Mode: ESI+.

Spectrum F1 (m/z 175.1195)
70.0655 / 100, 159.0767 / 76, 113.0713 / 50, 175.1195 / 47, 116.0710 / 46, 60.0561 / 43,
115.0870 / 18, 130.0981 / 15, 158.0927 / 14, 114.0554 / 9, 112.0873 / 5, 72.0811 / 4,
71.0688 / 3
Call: Likely Arginine, NC(N)=NCCCC(N)C(=O)O (C6H14N4O2, [M+H]+). Likely class: Carboxylic acids and derivatives. Confidence 0.79. tR 15 s.
Assigned peaks: 175.1195: precursor; 158.0927: C6H12N3O2+ (loss of NH3); 130.0981: C5H12N3O+ (loss of CH3NO); 116.0710: C5H10NO2+ (piece *CCCC(N)C(=O)O); 115.0870: C5H11N2O+ (loss of CH4N2O); 114.0554: C5H8NO2+ (loss of CH7N3); 113.0713: C5H9N2O+ (loss of CH6N2O); 112.0873: C5H10N3+ (loss of CH5NO2); 70.0655: C4H8N+
Structure candidates for C6H14N4O2 [M+H]+, most likely first: Arginine, NC(N)=NCCCC(N)C(=O)O (0.79); none of these (0.21)

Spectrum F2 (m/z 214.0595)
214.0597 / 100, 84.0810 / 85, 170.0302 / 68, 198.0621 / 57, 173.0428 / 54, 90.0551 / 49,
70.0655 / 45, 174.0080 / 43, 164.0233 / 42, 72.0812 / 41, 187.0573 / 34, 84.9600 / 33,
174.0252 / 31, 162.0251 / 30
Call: Tentative composition C6H13KN3O3+. This ion alone may not settle the call. tR 16 s.

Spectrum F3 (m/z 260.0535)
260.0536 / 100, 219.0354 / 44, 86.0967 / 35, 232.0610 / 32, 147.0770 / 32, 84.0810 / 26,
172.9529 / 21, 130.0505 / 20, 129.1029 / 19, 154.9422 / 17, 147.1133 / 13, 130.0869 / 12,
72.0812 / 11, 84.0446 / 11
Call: By mass alone: 130.0505 C5H8NO3+, 84.0446 C4H6NO+, 72.0812 C4H10N+. Commonly read as 84.0446 (glutamate or glutamine fragment), though other structures fit. tR 16 s.

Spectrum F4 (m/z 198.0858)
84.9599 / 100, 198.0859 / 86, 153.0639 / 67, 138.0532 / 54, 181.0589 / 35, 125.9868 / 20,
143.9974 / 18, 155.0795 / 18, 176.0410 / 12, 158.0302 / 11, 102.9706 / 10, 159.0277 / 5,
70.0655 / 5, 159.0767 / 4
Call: Tentative composition C6H13N3NaO3+. Confidence 0.87. tR 16 s.
Assigned peaks: 198.0859: precursor; 181.0589: C6H10N2NaO3+ (loss of NH3); 159.0767: C6H11N2O3+ (loss of H2NNa); 155.0795: C5H12N2NaO2+ (loss of HNCO); 153.0639: C5H10N2NaO2+ (loss of CH3NO); 138.0532: C5H9NNaO2+ (loss of CH4N2O); 70.0655: C4H8N+

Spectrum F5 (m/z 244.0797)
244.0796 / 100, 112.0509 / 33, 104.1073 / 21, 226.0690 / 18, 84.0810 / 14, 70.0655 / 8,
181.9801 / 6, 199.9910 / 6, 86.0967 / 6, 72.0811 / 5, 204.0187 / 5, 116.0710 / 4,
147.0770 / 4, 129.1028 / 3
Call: C8H15NNaO6+; most likely C8H15NO6 as [M+Na]+. No structure assigned. Confidence 0.98. tR 16 s.
Assigned peaks: 244.0796: precursor; 226.0690: C8H13NNaO5+ (loss of H2O); 116.0710: C5H10NO2+; 104.1073: C5H14NO+; 86.0967: C5H12N+; 84.0810: C5H10N+; 72.0811: C4H10N+; 70.0655: C4H8N+
Structure candidates for C8H15NO6 [M+Na]+, most likely first: N-Acetyl-D-Mannosamine, CC(=O)NC(C=O)C(O)C(O)C(O)CO (0.26); N-acetylglucosamine, CC(=O)NC1C(O)OC(CO)C(O)C1O (0.22); none of these (0.52)

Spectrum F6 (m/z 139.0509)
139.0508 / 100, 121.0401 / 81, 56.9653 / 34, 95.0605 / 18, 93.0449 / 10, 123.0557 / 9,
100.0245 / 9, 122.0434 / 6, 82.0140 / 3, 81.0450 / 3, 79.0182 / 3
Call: Likely Urocanic acid, O=C(O)C=Cc1cnc[nH]1 (C6H6N2O2, [M+H]+). Confidence 0.88. tR 17 s.
Assigned peaks: 139.0508: precursor; 121.0401: C6H5N2O+ (loss of H2O); 95.0605: C5H7N2+ (loss of CO2); 93.0449: C5H5N2+ (loss of CH2O2); 81.0450: C4H5N2+ (loss of C2H2O2)
Structure candidates for C6H6N2O2 [M+H]+, most likely first: Urocanic acid, O=C(O)C=Cc1cnc[nH]1 (0.88); 2-(1H-pyrimidin-6-ylidene)acetic acid, O=C(O)C=C1C=CN=CN1 (0.04); none of these (0.08)

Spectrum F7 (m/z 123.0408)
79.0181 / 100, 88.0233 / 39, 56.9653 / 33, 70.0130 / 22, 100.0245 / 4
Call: Probably not a sample metabolite as such: magnesium adduct ion, MgC4H7N2O+. Confidence 0.75. tR 17 s.

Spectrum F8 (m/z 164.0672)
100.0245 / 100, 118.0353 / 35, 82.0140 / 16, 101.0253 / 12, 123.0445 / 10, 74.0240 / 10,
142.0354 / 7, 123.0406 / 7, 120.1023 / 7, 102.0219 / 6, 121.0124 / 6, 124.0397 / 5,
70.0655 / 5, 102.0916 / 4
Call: Probably not a sample metabolite as such: magnesium adduct ion, MgC6H10N3O+. Confidence 0.87. tR 18 s.

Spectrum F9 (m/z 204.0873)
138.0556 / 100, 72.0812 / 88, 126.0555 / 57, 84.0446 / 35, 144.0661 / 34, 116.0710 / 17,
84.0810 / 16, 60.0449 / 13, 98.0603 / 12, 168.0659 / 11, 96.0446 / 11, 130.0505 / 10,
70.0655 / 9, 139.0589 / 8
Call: [M+H-H2O]+ of C8H15NO6; probably N-acetylglucosamine, CC(=O)NC1C(O)OC(CO)C(O)C1O or a near isomer. Confidence 0.73. tR 18 s.
Assigned peaks: 168.0659: C8H10NO3+ (loss of 2 H2O); 144.0661: C6H10NO3+ (loss of C2H4O2); 138.0556: C7H8NO2+ (loss of CH6O3); 130.0505: C5H8NO3+ (loss of C3H6O2); 126.0555: C6H8NO2+ (loss of C2H6O3); 116.0710: C5H10NO2+ (loss of C3H4O3); 98.0603: C5H8NO+; 96.0446: C5H6NO+; 84.0810: C5H10N+; 84.0446: C4H6NO+; 72.0812: C4H10N+; 70.0655: C4H8N+; 60.0449: C2H6NO+
Structure candidates for C8H15NO6 [M+H-H2O]+, most likely first: N-acetylglucosamine, CC(=O)NC1C(O)OC(CO)C(O)C1O (0.21); N-Acetyl-D-Mannosamine, CC(=O)NC(C=O)C(O)C(O)C(O)CO (0.05); CC(=O)NC1C(O)C(O)OC(CO)C1O (0.04); none of these (0.70)

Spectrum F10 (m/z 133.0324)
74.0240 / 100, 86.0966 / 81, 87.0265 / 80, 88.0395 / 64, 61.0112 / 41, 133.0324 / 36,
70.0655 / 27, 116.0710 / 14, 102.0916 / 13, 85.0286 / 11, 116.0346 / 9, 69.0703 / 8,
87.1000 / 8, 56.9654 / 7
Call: Mass differences fit CH2O2 to 87.0265, CH4S to 85.0286. By mass alone: 85.0286 C4H5O2+, 69.0703 C5H9+. tR 19 s.

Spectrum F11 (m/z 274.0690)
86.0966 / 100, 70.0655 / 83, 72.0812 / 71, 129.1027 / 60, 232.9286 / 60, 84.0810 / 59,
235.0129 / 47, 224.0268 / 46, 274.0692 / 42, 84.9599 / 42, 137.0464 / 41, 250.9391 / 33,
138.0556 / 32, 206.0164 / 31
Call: Tentative composition C9H17KNO6+. This ion alone may not settle the call. tR 20 s.

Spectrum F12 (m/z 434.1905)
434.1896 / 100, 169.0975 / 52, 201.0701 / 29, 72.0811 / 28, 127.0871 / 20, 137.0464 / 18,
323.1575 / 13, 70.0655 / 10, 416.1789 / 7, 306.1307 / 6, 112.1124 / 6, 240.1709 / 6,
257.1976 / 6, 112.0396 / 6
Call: C17H32N5O4S2+; most likely C17H31N5O4S2 as [M+H]+. No structure assigned. Confidence 0.87. tR 23 s.
Assigned peaks: 434.1896: precursor; 416.1789: C17H30N5O3S2+ (loss of H2O); 323.1575: C12H27N4O2S2+; 306.1307: C12H24N3O2S2+; 257.1976: C12H25N4O2+; 240.1709: C12H22N3O2+; 169.0975: C8H13N2O2+; 127.0871: C6H11N2O+; 112.1124: C7H14N+; 112.0396: C5H6NO2+; 72.0811: C4H10N+; 70.0655: C4H8N+

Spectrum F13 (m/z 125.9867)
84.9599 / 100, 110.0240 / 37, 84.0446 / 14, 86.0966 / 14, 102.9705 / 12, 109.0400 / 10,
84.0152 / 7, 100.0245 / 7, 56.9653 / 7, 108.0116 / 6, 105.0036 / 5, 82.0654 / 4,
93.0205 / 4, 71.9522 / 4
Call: Reads as inorganic or metal-containing ion. This scan alone may not settle the call. Confidence 0.78. tR 23 s.

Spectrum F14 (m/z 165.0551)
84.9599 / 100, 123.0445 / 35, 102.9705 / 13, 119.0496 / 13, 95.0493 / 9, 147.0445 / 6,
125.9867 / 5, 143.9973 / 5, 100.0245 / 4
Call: Ion formula C9H9O3+; adduct and structure open. Much of the strong signal is not assigned to this ion. tR 26 s.

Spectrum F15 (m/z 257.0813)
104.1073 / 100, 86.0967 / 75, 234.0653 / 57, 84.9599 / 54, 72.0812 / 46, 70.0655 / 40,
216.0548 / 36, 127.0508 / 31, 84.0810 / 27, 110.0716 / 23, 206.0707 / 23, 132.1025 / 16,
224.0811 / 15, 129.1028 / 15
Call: Probably not a sample metabolite as such: calcium adduct ion, CaC9H17N2O4+. Confidence 0.50. tR 26 s.

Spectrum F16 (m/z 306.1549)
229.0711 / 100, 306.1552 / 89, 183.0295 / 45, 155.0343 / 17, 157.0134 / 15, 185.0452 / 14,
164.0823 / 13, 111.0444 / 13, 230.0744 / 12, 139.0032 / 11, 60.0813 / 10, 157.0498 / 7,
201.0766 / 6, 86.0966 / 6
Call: Tentative composition C13H24NO7+. Confidence 0.71. tR 28 s.
Assigned peaks: 306.1552: precursor; 229.0711: C10H13O6+ (loss of C3H11NO); 201.0766: C9H13O5+; 157.0498: C7H9O4+; 157.0134: C6H5O5+; 155.0343: C7H7O4+; 111.0444: C6H7O2+; 86.0966: C5H12N+; 60.0813: C3H10N+

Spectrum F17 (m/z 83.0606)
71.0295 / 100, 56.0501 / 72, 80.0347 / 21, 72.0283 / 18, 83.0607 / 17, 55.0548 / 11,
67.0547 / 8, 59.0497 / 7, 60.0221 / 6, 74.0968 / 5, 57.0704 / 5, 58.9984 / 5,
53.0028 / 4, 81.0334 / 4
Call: Ion formula C4H7N2+; adduct and structure open. This scan alone may not settle the call. Much of the strong signal is not assigned to this ion. tR 32 s.

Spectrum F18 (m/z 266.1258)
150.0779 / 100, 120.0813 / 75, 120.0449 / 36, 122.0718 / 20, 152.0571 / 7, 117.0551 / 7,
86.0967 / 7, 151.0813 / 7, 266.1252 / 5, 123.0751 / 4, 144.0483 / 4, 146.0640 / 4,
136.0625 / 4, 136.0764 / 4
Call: Tentative composition C11H16N5O3+. Confidence 0.69. tR 32 s.
Assigned peaks: 266.1252: precursor; 152.0571: C5H6N5O+; 150.0779: C6H8N5+; 136.0764: C8H10NO+; 136.0625: C5H6N5+; 122.0718: C6H8N3+; 120.0813: C8H10N+; 120.0449: C7H6NO+; 117.0551: C5H9O3+; 86.0967: C5H12N+

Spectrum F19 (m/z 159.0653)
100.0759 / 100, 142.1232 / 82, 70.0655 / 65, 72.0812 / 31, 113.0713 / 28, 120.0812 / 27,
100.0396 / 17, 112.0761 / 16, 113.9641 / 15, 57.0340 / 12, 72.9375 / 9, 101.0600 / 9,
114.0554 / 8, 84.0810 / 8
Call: By mass alone: 120.0812 C8H10N+, 114.0554 C5H8NO2+, 113.0713 C5H9N2O+, 101.0600 C5H9O2+, 100.0396 C4H6NO2+, 57.0340 C3H5O+. Commonly read as 120.0812 (phenylalanine immonium), though other structures fit. tR 32 s.

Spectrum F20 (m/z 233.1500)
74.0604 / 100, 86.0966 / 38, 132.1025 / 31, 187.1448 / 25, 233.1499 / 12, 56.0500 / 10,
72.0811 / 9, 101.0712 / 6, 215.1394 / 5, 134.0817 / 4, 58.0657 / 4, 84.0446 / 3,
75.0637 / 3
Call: C10H21N2O4+; most likely C10H20N2O4 as [M+H]+. No structure assigned. Likely class: Carboxylic acids and derivatives. Confidence 0.98. tR 33 s.
Assigned peaks: 233.1499: precursor; 215.1394: C10H19N2O3+ (loss of H2O); 187.1448: C9H19N2O2+ (loss of CH2O2); 134.0817: C5H12NO3+ (loss of C5H9NO); 132.1025: C6H14NO2+; 101.0712: C4H9N2O+; 86.0966: C5H12N+; 74.0604: C3H8NO+; 72.0811: C4H10N+; 56.0500: C3H6N+
Structure candidates for C10H20N2O4 [M+H]+, most likely first: Threonylleucine, CC(C)CC(NC(=O)C(N)C(C)O)C(=O)O (0.30); Thr-Ile, CCC(C)C(NC(=O)C(N)C(C)O)C(=O)O (0.10); none of these (0.60)

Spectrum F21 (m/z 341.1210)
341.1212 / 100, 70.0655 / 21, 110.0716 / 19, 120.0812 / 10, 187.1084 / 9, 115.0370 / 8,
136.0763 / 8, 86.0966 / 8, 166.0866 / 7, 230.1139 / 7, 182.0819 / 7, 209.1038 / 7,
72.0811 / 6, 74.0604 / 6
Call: By mass alone: 136.0763 C8H10NO+, 120.0812 C8H10N+, 110.0716 C5H8N3+, 86.0966 C5H12N+, 74.0604 C3H8NO+, 72.0811 C4H10N+, 70.0655 C4H8N+. Commonly read as 136.0763 (tyrosine immonium), 120.0812 (phenylalanine immonium), 110.0716 (histidine immonium), though other structures fit. Tentative formulas, best first: C12H17N6O6+ (100% of fragment height). tR 33 s.

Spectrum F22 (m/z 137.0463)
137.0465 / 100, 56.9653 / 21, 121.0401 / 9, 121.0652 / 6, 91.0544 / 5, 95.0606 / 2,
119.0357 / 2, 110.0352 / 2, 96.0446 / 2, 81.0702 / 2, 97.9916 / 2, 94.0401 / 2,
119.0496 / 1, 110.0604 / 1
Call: C5H5N4O+; most likely C5H4N4O as [M+H]+. No structure assigned. tR 34 s.

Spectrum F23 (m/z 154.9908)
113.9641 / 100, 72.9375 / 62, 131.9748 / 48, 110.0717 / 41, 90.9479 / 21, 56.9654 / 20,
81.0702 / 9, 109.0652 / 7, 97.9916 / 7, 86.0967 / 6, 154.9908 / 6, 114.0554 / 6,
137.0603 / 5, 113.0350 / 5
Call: Probably not a sample metabolite as such: iron adduct ion, FeC4H7N2O+. Confidence 0.95. tR 37 s.

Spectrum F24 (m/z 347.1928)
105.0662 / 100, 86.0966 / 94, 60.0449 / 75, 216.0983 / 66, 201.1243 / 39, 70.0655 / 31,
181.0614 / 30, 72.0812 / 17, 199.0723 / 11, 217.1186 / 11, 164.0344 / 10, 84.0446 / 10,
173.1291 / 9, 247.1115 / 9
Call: Tentatively Ser-Gln-Ile, CCC(C)C(NC(=O)C(CCC(N)=O)NC(=O)C(N)CO)C(=O)O or a related isomer (C14H26N4O6, [M+H]+). Confidence 0.52. tR 37 s.
Assigned peaks: 217.1186: C9H17N2O4+; 216.0983: C8H14N3O4+; 201.1243: C9H17N2O3+; 199.0723: C8H11N2O4+; 181.0614: C8H9N2O3+; 173.1291: C8H17N2O2+; 164.0344: C8H6NO3+; 105.0662: C3H9N2O2+; 86.0966: C5H12N+; 84.0446: C4H6NO+; 72.0812: C4H10N+; 70.0655: C4H8N+; 60.0449: C2H6NO+
Structure candidates for C14H26N4O6 [M+H]+, most likely first: Ser-Gln-Ile, CCC(C)C(NC(=O)C(CCC(N)=O)NC(=O)C(N)CO)C(=O)O (0.13); Ser-Gln-Leu, CC(C)CC(NC(=O)C(CCC(N)=O)NC(=O)C(N)CO)C(=O)O (0.10); none of these (0.77)

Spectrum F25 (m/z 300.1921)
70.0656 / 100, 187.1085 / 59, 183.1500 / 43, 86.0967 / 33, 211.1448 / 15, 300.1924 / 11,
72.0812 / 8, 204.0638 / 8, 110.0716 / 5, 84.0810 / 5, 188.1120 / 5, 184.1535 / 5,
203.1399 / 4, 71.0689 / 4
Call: C14H26N3O4+; most likely C14H25N3O4 as [M+H]+. No structure assigned. Confidence 0.98. tR 39 s.
Assigned peaks: 300.1924: precursor; 211.1448: C11H19N2O2+ (loss of C3H7NO2); 203.1399: C9H19N2O3+ (loss of C5H7NO); 187.1085: C8H15N2O3+; 183.1500: C10H19N2O+; 110.0716: C5H8N3+; 86.0967: C5H12N+; 84.0810: C5H10N+; 72.0812: C4H10N+; 70.0656: C4H8N+
Structure candidates for C14H25N3O4 [M+H]+, most likely first: Ile-Pro-Ala, CCC(C)C(N)C(=O)N1CCCC1C(=O)NC(C)C(=O)O (0.16); Leu-Pro-Ala, CC(C)CC(N)C(=O)N1CCCC1C(=O)NC(C)C(=O)O (0.11); none of these (0.73)

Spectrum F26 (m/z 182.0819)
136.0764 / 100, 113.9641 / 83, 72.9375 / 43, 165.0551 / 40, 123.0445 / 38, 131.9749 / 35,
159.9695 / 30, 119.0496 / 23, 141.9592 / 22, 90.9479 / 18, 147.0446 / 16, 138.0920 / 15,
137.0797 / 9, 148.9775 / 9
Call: Tentatively Tyrosine, NC(Cc1ccc(O)cc1)C(=O)O (C9H11NO3, [M+H]+). Confidence 0.68. tR 39 s.
Assigned peaks: 165.0551: C9H9O3+ (loss of NH3); 147.0446: C9H7O2+ (loss of H2O + NH3); 138.0920: C8H12NO+ (loss of CO2); 136.0764: C8H10NO+ (loss of CH2O2); 123.0445: C7H7O2+ (loss of C2H5NO); 119.0496: C8H7O+ (loss of CH5NO2)
Structure candidates for C9H11NO3 [M+H]+, most likely first: Tyrosine, NC(Cc1ccc(O)cc1)C(=O)O (0.68); none of these (0.32)

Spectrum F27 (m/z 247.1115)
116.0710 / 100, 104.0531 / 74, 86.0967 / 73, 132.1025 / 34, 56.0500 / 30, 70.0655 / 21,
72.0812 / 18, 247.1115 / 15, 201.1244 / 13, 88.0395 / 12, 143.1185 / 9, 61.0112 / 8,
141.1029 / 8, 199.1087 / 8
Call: [M+H]+ of C10H18N2O3S; probably Methionylproline, CSCCC(N)C(=O)N1CCCC1C(=O)O or a near isomer. Confidence 0.71. tR 42 s.
Assigned peaks: 247.1115: precursor; 201.1244: C9H17N2O3+ (loss of CH2S); 199.1087: C9H15N2O3+ (loss of CH4S); 143.1185: C7H15N2O+; 141.1029: C7H13N2O+; 132.1025: C6H14NO2+; 116.0710: C5H10NO2+; 104.0531: C4H10NS+; 88.0395: C3H6NO2+; 86.0967: C5H12N+; 72.0812: C4H10N+; 70.0655: C4H8N+; 61.0112: C2H5S+; 56.0500: C3H6N+
Structure candidates for C10H18N2O3S [M+H]+, most likely first: Methionylproline, CSCCC(N)C(=O)N1CCCC1C(=O)O (0.71); none of these (0.29)

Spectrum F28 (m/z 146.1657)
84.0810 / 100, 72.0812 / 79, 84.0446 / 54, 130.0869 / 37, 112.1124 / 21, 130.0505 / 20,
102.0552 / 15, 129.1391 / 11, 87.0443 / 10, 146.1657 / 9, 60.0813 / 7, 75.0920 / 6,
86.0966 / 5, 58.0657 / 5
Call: Ion formula C7H20N3+; adduct and structure open. Much of the strong signal is not assigned to this ion. tR 44 s.

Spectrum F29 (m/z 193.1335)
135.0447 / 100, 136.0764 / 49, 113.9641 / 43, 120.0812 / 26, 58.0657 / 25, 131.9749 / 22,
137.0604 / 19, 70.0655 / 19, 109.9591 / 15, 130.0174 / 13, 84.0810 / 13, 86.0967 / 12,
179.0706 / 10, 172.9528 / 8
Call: Tentative composition C11H17N2O+. This scan alone may not settle the call. Much of the strong signal is not assigned to this ion. tR 44 s.

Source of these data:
Organism: Mus musculus
Mass spectrometer: Q Exactive
Preparation in this study: Fecal extracts analysed by untargeted LC-MS/MS on a Q Exactive; raw data converted to mzXML and processed with GNPS and MZmine feature detection.
Material: feces
Dataset: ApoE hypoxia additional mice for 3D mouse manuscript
Tags: bile acids, murine
